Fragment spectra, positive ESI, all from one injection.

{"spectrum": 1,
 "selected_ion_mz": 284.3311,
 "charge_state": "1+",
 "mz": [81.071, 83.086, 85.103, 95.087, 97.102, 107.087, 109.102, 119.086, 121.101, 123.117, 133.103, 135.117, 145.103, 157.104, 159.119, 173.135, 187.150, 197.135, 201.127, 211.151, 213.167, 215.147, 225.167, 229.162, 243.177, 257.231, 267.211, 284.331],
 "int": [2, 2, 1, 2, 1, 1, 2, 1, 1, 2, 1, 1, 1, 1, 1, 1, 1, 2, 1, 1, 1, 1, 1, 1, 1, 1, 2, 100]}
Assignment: Best ion formula, uncertain: C19H42N+. This scan alone may not settle the call. Retention time: 343 s.

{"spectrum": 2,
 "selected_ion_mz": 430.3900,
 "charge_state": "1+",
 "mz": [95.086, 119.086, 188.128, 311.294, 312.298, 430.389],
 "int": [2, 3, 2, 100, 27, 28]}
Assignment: Tentatively bis(2-hydroxyethyl)-methyl-(2-octadecanoyloxyethyl)azanium, CCCCCCCCCCCCCCCCCC(=O)OCC[N+](C)(CCO)CCO or a related isomer (C25H52NO4, [M]+). Retention time: 344 s.
Assigned peaks: 430.389 C25H52NO4+ (precursor) | 311.294 C20H39O2+ loss of C5H13NO2
Possible structures (probability): 62% bis(2-hydroxyethyl)-methyl-(2-octadecanoyloxyethyl)azanium, CCCCCCCCCCCCCCCCCC(=O)OCC[N+](C)(CCO)CCO as [M]+ | 4% 2-(2-prop-2-enoxyethoxy)ethyl octadecanoate, C=CCOCCOCCOC(=O)CCCCCCCCCCCCCCCCC as [M+NH4]+ | 3% 2-[2-[2-(methylamino)ethoxy]ethoxy]ethyl octadecanoate, CCCCCCCCCCCCCCCCCC(=O)OCCOCCOCCNC as [M+H]+ | 31% none of these

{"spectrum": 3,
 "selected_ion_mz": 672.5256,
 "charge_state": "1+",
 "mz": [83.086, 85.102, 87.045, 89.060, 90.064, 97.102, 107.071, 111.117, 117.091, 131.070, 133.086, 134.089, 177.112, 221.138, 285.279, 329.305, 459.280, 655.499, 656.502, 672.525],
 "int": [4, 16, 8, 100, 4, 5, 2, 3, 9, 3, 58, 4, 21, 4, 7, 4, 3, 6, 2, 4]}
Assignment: C34H74NO11+; most likely C34H70O11 as [M+NH4]+. No structure assigned. Class: Organooxygen compounds. Retention time: 344 s.
Assigned peaks: 672.525 C34H74NO11+ (precursor) | 655.499 C34H71O11+ loss of NH3 | 177.112 C8H17O4+ | 133.086 C6H13O3+ | 117.091 C6H13O2+ | 97.102 C7H13+ | 89.060 C4H9O2+ | 87.045 C4H7O2+ | 85.102 C6H13+
Possible structures for C34H70O11 [M+NH4]+ (probability): 28% CCCCCCCCCCCCCCOCCOCCOCCOCCOCCOCCOCCOCCOCCOCCO | 5% CCCCCCCCCCCCC(C)OCCOCCOCCOCCOCCOCCOCCOCCOCCOCCO (in silico) | 67% none of these

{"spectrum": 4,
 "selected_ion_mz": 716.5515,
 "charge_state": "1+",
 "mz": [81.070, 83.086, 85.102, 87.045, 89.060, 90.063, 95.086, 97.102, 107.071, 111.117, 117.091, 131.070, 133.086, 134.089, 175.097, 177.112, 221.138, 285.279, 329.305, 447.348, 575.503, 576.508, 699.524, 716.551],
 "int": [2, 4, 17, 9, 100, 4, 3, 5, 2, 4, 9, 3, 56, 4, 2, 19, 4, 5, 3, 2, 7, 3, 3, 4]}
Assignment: Tentatively CCCCCCCCCCCCCCOCCOCCOCCOCCOCCOCCOCCOCCOCCOCCOCCO or a related isomer (C36H74O12, [M+NH4]+). Class: Organooxygen compounds. Retention time: 345 s.
Assigned peaks: 716.551 C36H78NO12+ (precursor) | 177.112 C8H17O4+ | 133.086 C6H13O3+ | 117.091 C6H13O2+ | 97.102 C7H13+ | 89.060 C4H9O2+ | 87.045 C4H7O2+ | 85.102 C6H13+ | 83.086 C6H11+
Possible structures for C36H74O12 [M+NH4]+ (probability): 69% CCCCCCCCCCCCCCOCCOCCOCCOCCOCCOCCOCCOCCOCCOCCOCCO | 31% none of these

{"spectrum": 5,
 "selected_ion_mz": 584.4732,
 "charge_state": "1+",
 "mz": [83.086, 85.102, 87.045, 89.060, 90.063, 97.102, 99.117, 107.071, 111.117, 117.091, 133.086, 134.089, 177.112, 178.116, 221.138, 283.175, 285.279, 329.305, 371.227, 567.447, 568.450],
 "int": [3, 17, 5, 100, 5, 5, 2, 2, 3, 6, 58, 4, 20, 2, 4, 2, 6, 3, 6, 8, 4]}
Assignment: Tentatively CCCCCCCCCCCCCCOCCOCCOCCOCCOCCOCCOCCOCCO or a related isomer (C30H62O9, [M+NH4]+). Retention time: 345 s.
Assigned peaks: 567.447 C30H63O9+ loss of NH3 | 285.279 C18H37O2+ | 177.112 C8H17O4+ | 133.086 C6H13O3+ | 117.091 C6H13O2+ | 97.102 C7H13+ | 89.060 C4H9O2+ | 87.045 C4H7O2+ | 85.102 C6H13+
Possible structures for C30H62O9 [M+NH4]+ (probability): 65% CCCCCCCCCCCCCCOCCOCCOCCOCCOCCOCCOCCOCCO | 35% none of these

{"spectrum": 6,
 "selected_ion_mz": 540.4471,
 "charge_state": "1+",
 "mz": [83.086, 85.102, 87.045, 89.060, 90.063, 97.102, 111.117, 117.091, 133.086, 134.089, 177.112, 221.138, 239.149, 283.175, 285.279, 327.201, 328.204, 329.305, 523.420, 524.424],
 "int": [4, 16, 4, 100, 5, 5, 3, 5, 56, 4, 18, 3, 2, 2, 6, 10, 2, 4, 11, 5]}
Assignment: Tentatively CCCCCCCCCCCCCCOCCOCCOCCOCCOCCOCCOCCO or a related isomer (C28H58O8, [M+NH4]+). Retention time: 346 s.
Assigned peaks: 523.420 C28H59O8+ loss of NH3 | 285.279 C18H37O2+ | 117.091 C6H13O2+ | 97.102 C7H13+ | 85.102 C6H13+
Possible structures for C28H58O8 [M+NH4]+ (probability): 53% CCCCCCCCCCCCCCOCCOCCOCCOCCOCCOCCOCCO | 47% none of these

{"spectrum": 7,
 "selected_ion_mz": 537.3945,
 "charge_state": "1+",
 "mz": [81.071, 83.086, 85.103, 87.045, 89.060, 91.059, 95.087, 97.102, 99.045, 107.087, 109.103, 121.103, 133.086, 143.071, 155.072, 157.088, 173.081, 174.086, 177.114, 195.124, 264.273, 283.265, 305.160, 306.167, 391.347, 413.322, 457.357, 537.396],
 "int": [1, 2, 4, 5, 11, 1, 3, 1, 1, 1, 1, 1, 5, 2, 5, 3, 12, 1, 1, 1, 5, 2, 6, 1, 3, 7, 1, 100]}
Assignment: Best ion formula, uncertain: C35H53O4+. This scan alone may not settle the call. Retention time: 347 s.

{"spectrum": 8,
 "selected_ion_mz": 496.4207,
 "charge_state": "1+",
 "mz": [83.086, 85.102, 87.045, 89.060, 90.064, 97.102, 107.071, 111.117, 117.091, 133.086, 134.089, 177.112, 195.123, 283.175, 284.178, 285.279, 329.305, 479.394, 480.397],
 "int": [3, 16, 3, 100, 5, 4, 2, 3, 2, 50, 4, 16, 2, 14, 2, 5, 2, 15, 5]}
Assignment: Tentatively 3,6,9,12,15,18-Hexaoxadotriacontan-1-ol, CCCCCCCCCCCCCCOCCOCCOCCOCCOCCOCCO or a related isomer (C26H54O7, [M+NH4]+). Class: Organooxygen compounds. Retention time: 347 s.
Assigned peaks: 479.394 C26H55O7+ loss of NH3 | 283.175 C12H27O7+ | 85.102 C6H13+
Possible structures for C26H54O7 [M+NH4]+ (probability): 59% 3,6,9,12,15,18-Hexaoxadotriacontan-1-ol, CCCCCCCCCCCCCCOCCOCCOCCOCCOCCOCCO | 41% none of these

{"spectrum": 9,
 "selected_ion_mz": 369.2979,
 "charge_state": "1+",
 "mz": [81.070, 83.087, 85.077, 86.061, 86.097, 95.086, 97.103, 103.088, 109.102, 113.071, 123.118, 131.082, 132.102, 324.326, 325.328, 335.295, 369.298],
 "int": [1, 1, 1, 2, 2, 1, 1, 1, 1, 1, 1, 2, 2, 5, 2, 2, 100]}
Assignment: Low-mass fragments fit 132.102 C6H14NO2+, 131.082 C5H11N2O2+, 113.071 C5H9N2O+, 109.102 C8H13+, 95.086 C7H11+, 86.097 C5H12N+, 86.061 C4H8NO+, 81.070 C6H9+. Retention time: 347 s.

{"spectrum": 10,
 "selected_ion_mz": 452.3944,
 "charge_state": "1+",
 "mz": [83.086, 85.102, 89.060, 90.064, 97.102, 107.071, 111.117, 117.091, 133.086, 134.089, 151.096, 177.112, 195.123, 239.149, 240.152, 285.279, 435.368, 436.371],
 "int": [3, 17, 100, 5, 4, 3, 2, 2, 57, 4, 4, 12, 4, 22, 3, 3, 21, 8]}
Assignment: Tentatively CCCCCCCCCCCCCCOCCOCCOCCOCCOCCO or a related isomer (C24H50O6, [M+NH4]+). Retention time: 348 s.
Assigned peaks: 435.368 C24H51O6+ loss of NH3 | 239.149 C10H23O6+ | 97.102 C7H13+ | 85.102 C6H13+
Possible structures for C24H50O6 [M+NH4]+ (probability): 55% CCCCCCCCCCCCCCOCCOCCOCCOCCOCCO | 45% none of these

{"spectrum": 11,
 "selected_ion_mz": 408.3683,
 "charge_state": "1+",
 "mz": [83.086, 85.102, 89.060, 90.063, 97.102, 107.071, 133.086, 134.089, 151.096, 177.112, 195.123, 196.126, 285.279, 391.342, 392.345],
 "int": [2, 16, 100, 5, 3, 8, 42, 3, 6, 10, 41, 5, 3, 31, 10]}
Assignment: Tentatively 2-[2-[2-(2-tetradecoxyethoxy)ethoxy]ethoxy]ethanol, CCCCCCCCCCCCCCOCCOCCOCCOCCO or a related isomer (C22H46O5, [M+NH4]+). Class: Organooxygen compounds. Retention time: 348 s.
Assigned peaks: 391.342 C22H47O5+ loss of NH3 | 195.123 C8H19O5+ | 151.096 C6H15O4+ | 107.071 C4H11O3+ | 85.102 C6H13+
Possible structures for C22H46O5 [M+NH4]+ (probability): 69% 2-[2-[2-(2-tetradecoxyethoxy)ethoxy]ethoxy]ethanol, CCCCCCCCCCCCCCOCCOCCOCCOCCO | 31% none of these

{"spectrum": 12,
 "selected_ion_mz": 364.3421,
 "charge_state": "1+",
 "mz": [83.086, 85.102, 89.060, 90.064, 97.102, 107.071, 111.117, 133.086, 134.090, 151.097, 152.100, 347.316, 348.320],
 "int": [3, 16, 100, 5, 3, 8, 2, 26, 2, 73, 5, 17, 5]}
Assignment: Tentatively 2-[2-(2-tetradecoxyethoxy)ethoxy]ethanol, CCCCCCCCCCCCCCOCCOCCOCCO or a related isomer (C20H42O4, [M+NH4]+). Retention time: 348 s.
Assigned peaks: 347.316 C20H43O4+ loss of NH3 | 151.097 C6H15O4+ | 107.071 C4H11O3+ | 85.102 C6H13+
Possible structures for C20H42O4 [M+NH4]+ (probability): 61% 2-[2-(2-tetradecoxyethoxy)ethoxy]ethanol, CCCCCCCCCCCCCCOCCOCCOCCO | 39% none of these

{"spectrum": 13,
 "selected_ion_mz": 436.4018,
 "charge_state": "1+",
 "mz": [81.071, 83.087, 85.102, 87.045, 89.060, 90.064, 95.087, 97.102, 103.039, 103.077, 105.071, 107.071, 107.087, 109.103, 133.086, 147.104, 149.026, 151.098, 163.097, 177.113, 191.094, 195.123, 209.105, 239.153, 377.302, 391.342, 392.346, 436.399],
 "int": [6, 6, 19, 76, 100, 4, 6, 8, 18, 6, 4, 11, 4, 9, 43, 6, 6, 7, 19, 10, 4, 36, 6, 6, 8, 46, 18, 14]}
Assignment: Low-mass fragments fit 151.098 C7H11N4+, 133.086 C6H13O3+, 107.071 C4H11O3+, 103.039 C4H7O3+, 97.102 C7H13+, 89.060 C4H9O2+, 87.045 C4H7O2+, 85.102 C6H13+. Retention time: 349 s.

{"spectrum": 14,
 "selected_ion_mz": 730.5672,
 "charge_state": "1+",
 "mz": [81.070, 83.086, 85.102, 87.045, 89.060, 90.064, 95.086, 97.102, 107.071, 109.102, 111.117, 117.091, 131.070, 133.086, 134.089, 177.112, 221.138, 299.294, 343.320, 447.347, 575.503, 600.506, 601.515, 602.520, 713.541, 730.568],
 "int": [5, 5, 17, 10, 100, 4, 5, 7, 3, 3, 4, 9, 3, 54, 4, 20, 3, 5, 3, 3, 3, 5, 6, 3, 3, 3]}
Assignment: Tentatively CCCCCCCCCCCCCCCOCCOCCOCCOCCOCCOCCOCCOCCOCCOCCOCCO or a related isomer (C37H76O12, [M+NH4]+). Class: Organooxygen compounds. Retention time: 349 s.
Assigned peaks: 730.568 C37H80NO12+ (precursor) | 299.294 C19H39O2+ | 177.112 C8H17O4+ | 133.086 C6H13O3+ | 117.091 C6H13O2+ | 97.102 C7H13+ | 95.086 C7H11+ | 89.060 C4H9O2+ | 87.045 C4H7O2+ | 85.102 C6H13+ | 83.086 C6H11+ | 81.070 C6H9+
Possible structures for C37H76O12 [M+NH4]+ (probability): 41% CCCCCCCCCCCCCCCOCCOCCOCCOCCOCCOCCOCCOCCOCCOCCOCCO | 59% none of these

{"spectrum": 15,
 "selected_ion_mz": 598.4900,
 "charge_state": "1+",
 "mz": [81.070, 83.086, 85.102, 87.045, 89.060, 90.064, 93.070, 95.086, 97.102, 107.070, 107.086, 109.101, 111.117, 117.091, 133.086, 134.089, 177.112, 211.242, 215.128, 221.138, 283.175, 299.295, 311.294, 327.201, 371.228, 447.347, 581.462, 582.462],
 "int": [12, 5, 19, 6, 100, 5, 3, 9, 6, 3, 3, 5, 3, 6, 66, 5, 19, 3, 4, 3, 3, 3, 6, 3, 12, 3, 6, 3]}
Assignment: Tentatively CCCCCCCCCCCCCCCOCCOCCOCCOCCOCCOCCOCCOCCO or a related isomer (C31H64O9, [M+NH4]+). Retention time: 350 s.
Assigned peaks: 581.462 C31H65O9+ loss of NH3 | 371.228 C16H35O9+ | 311.294 C20H39O2+ | 215.128 C11H19O4+ | 117.091 C6H13O2+ | 109.101 C8H13+ | 97.102 C7H13+ | 95.086 C7H11+ | 87.045 C4H7O2+ | 85.102 C6H13+ | 83.086 C6H11+ | 81.070 C6H9+
Possible structures for C31H64O9 [M+NH4]+ (probability): 66% CCCCCCCCCCCCCCCOCCOCCOCCOCCOCCOCCOCCOCCO | 34% none of these

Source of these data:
Acquired on: Q-Exactive
Study design: Untargeted LC-MS/MS metabolomics of maize plants, with healthy and infected groups and a set of tissue-type samples. The design appears to compare healthy with infected plants.
Run type: blank
Method: Q-Exactive LC-MS/MS
Study: 3D-Maize I
